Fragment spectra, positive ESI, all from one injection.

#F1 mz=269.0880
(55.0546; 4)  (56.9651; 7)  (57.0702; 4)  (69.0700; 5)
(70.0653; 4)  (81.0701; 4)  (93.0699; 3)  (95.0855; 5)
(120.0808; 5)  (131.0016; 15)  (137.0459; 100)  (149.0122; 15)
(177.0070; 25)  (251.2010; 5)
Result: Tentatively Inosine, O=c1nc[nH]c2c1ncn2C1OC(CO)C(O)C1O (C10H12N4O5, [M+H]+). Class: Purine nucleosides. Estimated probability 0.64. RT = 1.6 min.
Structure candidates for C10H12N4O5 [M+H]+, most likely first: 64% Inosine, O=c1nc[nH]c2c1ncn2C1OC(CO)C(O)C1O | 21% Allopurinol riboside, OCC1OC(n2ncc3c(O)ncnc32)C(O)C1O | 15% something else
Annotated peaks: m/z 137.0459 C5H5N4O+ | m/z 120.0808 C8H10N+ | m/z 95.0855 C7H11+ | m/z 81.0701 C6H9+ | m/z 69.0700 C5H9+ | m/z 57.0702 C4H9+ | m/z 55.0546 C4H7+

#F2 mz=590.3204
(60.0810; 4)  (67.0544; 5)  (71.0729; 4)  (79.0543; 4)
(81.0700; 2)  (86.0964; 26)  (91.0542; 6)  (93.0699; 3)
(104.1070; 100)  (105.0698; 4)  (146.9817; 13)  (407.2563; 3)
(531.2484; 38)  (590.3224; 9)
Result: A weak lead: LPC 22:6, C30H50NO7P, [M+Na]+. Estimated probability 0.70. RT = 2.9 min.
Annotated peaks: m/z 590.3224 C30H50NNaO7P+ (precursor) | m/z 531.2484 C27H41NaO7P+ loss of C3H9N | m/z 146.9817 C2H5NaO4P+ | m/z 104.1070 C5H14NO+ | m/z 91.0542 C7H7+ | m/z 86.0964 C5H12N+ | m/z 67.0544 C5H7+ | m/z 60.0810 C3H10N+

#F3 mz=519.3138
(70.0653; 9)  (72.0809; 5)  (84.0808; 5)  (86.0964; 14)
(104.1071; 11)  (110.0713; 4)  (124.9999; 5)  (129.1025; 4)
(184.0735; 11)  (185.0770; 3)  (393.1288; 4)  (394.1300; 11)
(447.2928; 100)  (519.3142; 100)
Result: Fragments with one fitting formula: 104.1071 C5H14NO+, 86.0964 C5H12N+, 84.0808 C5H10N+, 70.0653 C4H8N+. No confident formula. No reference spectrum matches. RT = 2.8 min

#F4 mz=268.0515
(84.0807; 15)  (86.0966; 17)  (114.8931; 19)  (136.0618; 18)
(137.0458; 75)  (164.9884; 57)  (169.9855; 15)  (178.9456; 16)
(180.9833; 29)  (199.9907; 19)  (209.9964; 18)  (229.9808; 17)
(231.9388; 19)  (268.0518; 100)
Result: Fragments with one fitting formula: 137.0458 C5H5N4O+, 136.0618 C5H6N5+. No confident formula. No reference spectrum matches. RT = 0.3 min

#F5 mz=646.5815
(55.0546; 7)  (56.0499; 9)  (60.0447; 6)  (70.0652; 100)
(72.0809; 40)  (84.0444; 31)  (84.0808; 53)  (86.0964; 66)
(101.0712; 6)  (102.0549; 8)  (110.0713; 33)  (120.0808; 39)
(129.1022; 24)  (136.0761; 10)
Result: Fragments with one fitting formula: 136.0761 C8H10NO+, 129.1022 C6H13N2O+, 120.0808 C8H10N+, 110.0713 C5H8N3+, 102.0549 C4H8NO2+, 101.0712 C4H9N2O+, 86.0964 C5H12N+, 84.0808 C5H10N+, 84.0444 C4H6NO+, 72.0809 C4H10N+, 70.0652 C4H8N+, 60.0447 C2H6NO+, 56.0499 C3H6N+, 55.0546 C4H7+. No confident formula. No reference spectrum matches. RT = 2.7 min

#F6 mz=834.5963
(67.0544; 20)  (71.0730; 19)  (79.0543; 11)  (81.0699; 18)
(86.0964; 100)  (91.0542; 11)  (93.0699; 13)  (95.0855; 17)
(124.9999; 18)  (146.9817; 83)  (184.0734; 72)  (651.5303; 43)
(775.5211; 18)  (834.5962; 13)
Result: Likely formula C46H86NO8P ([M+Na]+, ion C46H86NNaO8P+). Class: Glycerophospholipids. Estimated probability 0.83. RT = 3.3 min.
Annotated peaks: m/z 834.5962 C46H86NNaO8P+ (precursor) | m/z 146.9817 C2H5NaO4P+ | m/z 95.0855 C7H11+ | m/z 93.0699 C7H9+ | m/z 91.0542 C7H7+ | m/z 86.0964 C5H12N+ | m/z 81.0699 C6H9+ | m/z 79.0543 C6H7+ | m/z 67.0544 C5H7+

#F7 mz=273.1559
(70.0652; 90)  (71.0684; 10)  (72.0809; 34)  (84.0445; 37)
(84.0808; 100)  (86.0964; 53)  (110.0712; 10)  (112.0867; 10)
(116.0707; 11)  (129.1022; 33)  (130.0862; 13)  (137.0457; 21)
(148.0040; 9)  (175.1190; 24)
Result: Ion formula probably C11H21N4O4+. Estimated probability 0.66. RT = 0.7 min.
Annotated peaks: m/z 175.1190 C6H15N4O2+ loss of C5H6O2 | m/z 137.0457 C5H5N4O+ | m/z 130.0862 C6H12NO2+ | m/z 129.1022 C6H13N2O+ | m/z 116.0707 C5H10NO2+ | m/z 112.0867 C5H10N3+ | m/z 110.0712 C5H8N3+ | m/z 86.0964 C5H12N+ | m/z 84.0808 C5H10N+ | m/z 84.0445 C4H6NO+ | m/z 72.0809 C4H10N+ | m/z 70.0652 C4H8N+

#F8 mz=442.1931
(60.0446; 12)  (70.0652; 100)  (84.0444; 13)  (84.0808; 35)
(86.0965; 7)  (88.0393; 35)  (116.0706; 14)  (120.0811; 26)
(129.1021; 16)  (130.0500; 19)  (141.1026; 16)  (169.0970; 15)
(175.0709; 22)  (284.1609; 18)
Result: Fragments with one fitting formula: 169.0970 C8H13N2O2+, 141.1026 C7H13N2O+, 130.0500 C5H8NO3+, 129.1021 C6H13N2O+, 120.0811 C8H10N+, 116.0706 C5H10NO2+, 88.0393 C3H6NO2+, 86.0965 C5H12N+, 84.0808 C5H10N+, 84.0444 C4H6NO+, 70.0652 C4H8N+, 60.0446 C2H6NO+. Ranked ion formulas (unconfirmed): C18H28N5O8+ (100% of fragment height). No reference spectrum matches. RT = 1.6 min

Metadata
Species: Mus musculus
Instrument: Q Exactive
Preparation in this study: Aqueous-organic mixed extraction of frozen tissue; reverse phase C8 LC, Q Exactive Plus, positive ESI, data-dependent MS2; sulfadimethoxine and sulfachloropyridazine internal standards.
Health: Chagas disease
Setting: 7.5 cm from anus
Method: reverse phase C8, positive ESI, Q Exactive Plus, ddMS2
Material: large intestine tissue
Time: 89 days post infection
Treatment: Trypanosoma cruzi infection
Study: Mice GIMap Large-Intestine Positive
